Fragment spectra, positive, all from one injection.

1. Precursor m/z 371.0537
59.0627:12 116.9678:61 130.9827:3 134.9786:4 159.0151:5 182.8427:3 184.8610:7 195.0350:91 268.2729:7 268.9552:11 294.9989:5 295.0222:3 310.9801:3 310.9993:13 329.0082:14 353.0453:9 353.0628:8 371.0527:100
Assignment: Likely metal adduct ion. tR 3.0 min.

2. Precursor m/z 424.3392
81.0712:8[C6H9+] 121.1017:7[C9H13+] 131.0888:7 135.1158:8[C10H15+] 145.1027:12[C11H13+] 191.1816:8 201.1690:8 217.1902:9 230.2452:17 231.1762:8[C16H23O+] 231.2360:7 233.1877:8 239.1482:20 297.2526:17 315.2662:44[C22H35O+] 389.3029:14[C25H41O3+] 407.3162:75[C25H43O4+] 424.3422:100[C25H46NO4+ precursor]
Assignment: C25H46NO4+; most likely C25H42O4 as [M+NH4]+. No structure assigned. tR 3.0 min.

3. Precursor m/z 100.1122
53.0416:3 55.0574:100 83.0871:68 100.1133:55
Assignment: Ion formula C6H14N+; adduct and structure open. tR 3.0 min.

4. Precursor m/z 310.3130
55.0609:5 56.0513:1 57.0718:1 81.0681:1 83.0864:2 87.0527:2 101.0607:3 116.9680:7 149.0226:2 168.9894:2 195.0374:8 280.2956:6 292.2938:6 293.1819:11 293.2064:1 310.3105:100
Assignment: Fragments with one fitting formula: 101.0607 C5H9O2+, 83.0864 C6H11+. Formula: undetermined. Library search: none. tR 3.0 min.

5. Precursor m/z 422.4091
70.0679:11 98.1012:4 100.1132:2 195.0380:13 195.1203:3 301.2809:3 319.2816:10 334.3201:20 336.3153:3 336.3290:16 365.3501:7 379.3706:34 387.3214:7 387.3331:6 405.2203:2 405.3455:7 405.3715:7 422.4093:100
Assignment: Fragments with one fitting formula: 100.1132 C6H14N+. Ranked ion formulas (unconfirmed): C26H52N3O+ (47% of fragment height). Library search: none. tR 3.0 min.

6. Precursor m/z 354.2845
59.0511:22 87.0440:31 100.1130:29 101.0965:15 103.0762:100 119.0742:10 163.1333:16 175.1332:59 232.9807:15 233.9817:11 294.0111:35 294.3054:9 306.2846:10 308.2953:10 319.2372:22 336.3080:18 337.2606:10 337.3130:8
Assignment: Mass differences fit NH3 to 337.2606. Fragments with one fitting formula: 163.1333 C8H19O3+, 100.1130 C6H14N+, 87.0440 C4H7O2+. Formula: undetermined. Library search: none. tR 3.1 min.

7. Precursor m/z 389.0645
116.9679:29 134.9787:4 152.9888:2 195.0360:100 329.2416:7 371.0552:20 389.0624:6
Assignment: The ion at 195.0360 would be the monomer if this is a proton-bound dimer. Mass differences fit H2O to 371.0552. Ranked ion formulas (unconfirmed): C13H18N4O6PS+ (90% of fragment height). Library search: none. tR 3.2 min.

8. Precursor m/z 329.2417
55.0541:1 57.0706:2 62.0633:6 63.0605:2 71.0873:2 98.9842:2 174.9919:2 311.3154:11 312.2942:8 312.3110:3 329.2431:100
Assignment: Fragments with one fitting formula: 57.0706 C4H9+, 55.0541 C4H7+. Formula: undetermined. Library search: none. tR 3.3 min.

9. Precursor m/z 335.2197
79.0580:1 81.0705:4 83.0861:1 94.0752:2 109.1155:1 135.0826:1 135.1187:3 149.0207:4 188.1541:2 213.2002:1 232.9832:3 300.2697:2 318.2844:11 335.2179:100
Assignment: Fragments with one fitting formula: 83.0861 C6H11+, 81.0705 C6H9+. Formula: undetermined. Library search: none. tR 3.3 min.

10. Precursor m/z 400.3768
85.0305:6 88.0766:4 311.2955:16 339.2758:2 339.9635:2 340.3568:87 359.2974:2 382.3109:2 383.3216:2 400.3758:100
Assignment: Mass differences fit C2H4O2 to 340.3568. Ranked ion formulas (unconfirmed): C24H50NO3+ (46% of fragment height). The first would be C24H49NO3 as [M+H]+. Assuming C24H50NO3+: fragments: 340.3568 C22H46NO+, 311.2955 C20H39O2+, 88.0766 C4H10NO+. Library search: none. tR 3.3 min.

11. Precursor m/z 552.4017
86.0983:2 125.0003:2 184.0736:59[C5H15NO4P+] 358.3670:2 414.9717:1 492.2457:1 534.3986:10 552.4005:100[C28H59NO7P+ precursor]
Assignment: Probably LPC 20:0 or its isomer PC O-20:0, C28H58NO7P, as [M+H]+. tR 3.3 min.

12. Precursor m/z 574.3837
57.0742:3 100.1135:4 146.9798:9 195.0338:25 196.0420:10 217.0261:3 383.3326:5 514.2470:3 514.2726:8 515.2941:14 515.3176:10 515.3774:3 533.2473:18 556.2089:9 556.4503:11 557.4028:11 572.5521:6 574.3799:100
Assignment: Ion formula C28H58NNaO7P+; adduct and structure open. Another ion of the same compound would help confirm this. tR 3.3 min.

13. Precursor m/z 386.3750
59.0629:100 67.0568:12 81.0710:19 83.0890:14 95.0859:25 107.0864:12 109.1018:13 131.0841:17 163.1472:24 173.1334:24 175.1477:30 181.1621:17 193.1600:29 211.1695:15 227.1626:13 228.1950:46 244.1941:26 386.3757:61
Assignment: Fragments with one fitting formula: 173.1334 C13H17+, 109.1018 C8H13+, 107.0864 C8H11+, 95.0859 C7H11+, 81.0710 C6H9+. Formula: undetermined. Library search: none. tR 3.3 min.

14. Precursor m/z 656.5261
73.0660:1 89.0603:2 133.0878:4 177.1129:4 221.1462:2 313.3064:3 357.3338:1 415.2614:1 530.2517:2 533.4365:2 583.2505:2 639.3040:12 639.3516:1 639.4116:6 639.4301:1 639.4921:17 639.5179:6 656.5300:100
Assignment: Best ion formula, uncertain: C34H74NO10+. The call may need more than this one scan. tR 3.4 min.

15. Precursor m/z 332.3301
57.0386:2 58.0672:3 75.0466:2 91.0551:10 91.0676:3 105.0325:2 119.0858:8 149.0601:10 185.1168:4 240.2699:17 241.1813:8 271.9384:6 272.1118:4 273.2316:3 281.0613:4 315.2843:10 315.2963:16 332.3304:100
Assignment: [M]+ of C23H42N; probably Benzyl-dimethyl-tetradecylammonium, CCCCCCCCCCCCCC[N+](C)(C)Cc1ccccc1 or a near isomer. tR 3.4 min.

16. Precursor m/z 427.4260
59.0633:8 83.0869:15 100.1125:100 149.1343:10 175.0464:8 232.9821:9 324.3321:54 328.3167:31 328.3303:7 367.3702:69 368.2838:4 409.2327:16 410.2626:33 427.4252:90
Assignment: Fragments with one fitting formula: 100.1125 C6H14N+, 83.0869 C6H11+. Formula: undetermined. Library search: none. tR 3.4 min.

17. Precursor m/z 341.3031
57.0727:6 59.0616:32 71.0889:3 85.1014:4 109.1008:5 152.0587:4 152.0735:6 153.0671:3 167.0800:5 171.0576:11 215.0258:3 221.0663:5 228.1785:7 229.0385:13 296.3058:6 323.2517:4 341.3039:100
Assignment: Best ion formula, uncertain: C21H41O3+. Another ion of the same compound would help confirm this. tR 3.4 min.

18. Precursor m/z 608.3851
88.0413:2 106.0490:2 155.0099:4[C3H8O5P+] 237.0878:2 260.0525:3[C6H15NO8P+] 349.3448:5[C24H45O+] 349.3581:3 405.3764:2 419.4144:2 423.3812:70[C27H51O3+] 436.3767:9[C27H50NO3+] 487.2390:2 487.2505:3 503.3481:13[C27H52O6P+] 548.3022:12 590.3784:22[C30H57NO8P+] 591.3659:3[C30H56O9P+] 608.3888:100[C30H59NO9P+ precursor]
Assignment: A weak lead: LPS 24:1, C30H58NO9P, [M+H]+. tR 3.5 min.

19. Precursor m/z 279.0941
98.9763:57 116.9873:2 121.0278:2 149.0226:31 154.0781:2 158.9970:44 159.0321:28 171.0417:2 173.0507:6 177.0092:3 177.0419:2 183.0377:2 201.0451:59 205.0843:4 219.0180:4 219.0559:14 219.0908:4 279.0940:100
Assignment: Triphenylphosphine oxide, O=P(c1ccccc1)(c1ccccc1)c1ccccc1 or a close isomer (C18H15OP, [M+H]+). Some main peaks are unassigned, so the spectrum may be mixed. tR 3.5 min.

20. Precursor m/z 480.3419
88.0761:1[C4H10NO+] 195.0411:1[C6H12O5P+] 207.0307:2 223.0665:2 267.0027:1 281.0512:4 286.3058:2 308.3307:25[C21H42N+] 326.3396:13[C21H44NO+] 339.2877:16[C21H39O3+] 355.0681:1 371.1131:1 406.3029:2 462.2942:1 462.3244:5 462.3399:4 463.3747:1 480.3430:100[C24H51NO6P+ precursor]
Assignment: A weak lead: LPC O-16:1, C24H50NO6P, [M+H]+. tR 3.5 min.

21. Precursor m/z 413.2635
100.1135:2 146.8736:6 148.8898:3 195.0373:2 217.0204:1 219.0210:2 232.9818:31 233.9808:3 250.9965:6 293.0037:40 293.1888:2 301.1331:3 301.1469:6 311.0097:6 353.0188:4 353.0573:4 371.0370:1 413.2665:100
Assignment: Best ion formula, uncertain: C24H38NaO4+. tR 3.6 min.

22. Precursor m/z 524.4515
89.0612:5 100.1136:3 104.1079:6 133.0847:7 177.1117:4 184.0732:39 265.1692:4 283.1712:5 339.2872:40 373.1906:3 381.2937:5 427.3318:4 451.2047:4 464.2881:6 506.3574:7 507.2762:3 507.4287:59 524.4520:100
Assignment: Mass differences fit NH3 to 507.4287. Fragments with one fitting formula: 104.1079 C5H14NO+, 89.0612 C4H9O2+. Formula: undetermined. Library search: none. tR 3.6 min.

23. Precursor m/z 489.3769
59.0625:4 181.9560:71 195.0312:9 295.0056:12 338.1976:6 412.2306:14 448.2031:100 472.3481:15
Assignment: Best ion formula, uncertain: C27H53O7+. Another ion of the same compound would help confirm this. Some main peaks are unassigned, so the spectrum may be mixed. tR 3.7 min.

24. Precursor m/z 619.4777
184.0734:65[C5H15NO4P+] 584.4805:2 601.4126:4 619.4785:100[C33H68N2O6P+ precursor]
Assignment: C33H68N2O6P+; most likely C33H67N2O6P as [M+H]+. No structure assigned. Likely class: Sphingolipids. tR 3.7 min.

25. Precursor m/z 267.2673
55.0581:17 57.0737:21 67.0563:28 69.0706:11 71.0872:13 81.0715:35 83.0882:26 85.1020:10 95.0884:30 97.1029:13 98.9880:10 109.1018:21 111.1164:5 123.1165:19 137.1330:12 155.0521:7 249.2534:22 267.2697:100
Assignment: Ion formula C18H35O+; adduct and structure open. This scan alone may not settle the call. tR 3.7 min.

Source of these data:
Species: Mus musculus
Method: QTOF positive mode
Strain: BL6 (C57BL/6J)
Genotype: wild type
Time: 36 weeks of age
Material: sciatic nerve
Treatment: control diet
Dataset: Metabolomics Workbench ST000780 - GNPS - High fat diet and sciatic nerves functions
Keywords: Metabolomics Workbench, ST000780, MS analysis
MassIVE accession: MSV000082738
